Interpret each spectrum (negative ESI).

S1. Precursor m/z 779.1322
strong (>30%): 483.0785 [C20H19O14-] 169.0144 [C7H5O5-] 149.0093 [C4H5O6-] 125.0246 [C6H5O3-]
medium (5-30%): 163.0403 [C9H7O3-] 119.0503 [C8H7O-] 484.0813 211.0251 [C9H7O6-] 313.0574 [C13H13O9-] 271.0460 [C11H11O8-] 87.0089 [C3H3O3-] 68.9514 123.0090 295.0468 [C13H11O8-] 72.9931 [C2HO3-]
weak (<5%): 59.0138 [C2H3O2-] 168.0064 151.0035 193.0142 [C9H5O5-]
Annotation: Likely formula C33H34O23 ([M-H-H2O]-, ion C33H31O22-). CE 27.5.

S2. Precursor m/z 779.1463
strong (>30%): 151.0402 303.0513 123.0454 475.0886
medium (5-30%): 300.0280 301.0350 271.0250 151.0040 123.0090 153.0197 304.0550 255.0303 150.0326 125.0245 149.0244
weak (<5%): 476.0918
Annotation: Small ions: 125.0245 C6H5O3-, 123.0454 C7H7O2-. No confident formula. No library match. CE 27.5.

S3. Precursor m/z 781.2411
strong (>30%): 169.0144 [C7H5O5-] 125.0246 [C6H5O3-] 455.1773 [C18H31O13-] 325.0567 [C14H13O9-]
medium (5-30%): 93.0347 [C6H5O-] 59.0139 [C2H3O2-] 168.0065 [C7H4O5-•] 111.0454 [C6H7O2-] 456.1805 326.0601 73.0296 [C3H5O2-] 137.0246 [C7H5O3-] 170.0178 107.0141 71.0138 [C3H3O2-]
weak (<5%): 101.0245 [C4H5O3-] 83.0503 [C5H7O-]
Annotation: Tentative composition C32H45O22-. CE 27.5.

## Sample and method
Organism listed for the study: Persicaria chinensis
Acquired on: Q Exactive
Dataset: Reference metabolome of Persicaria chinensis, several tissues, redundant spectra removed
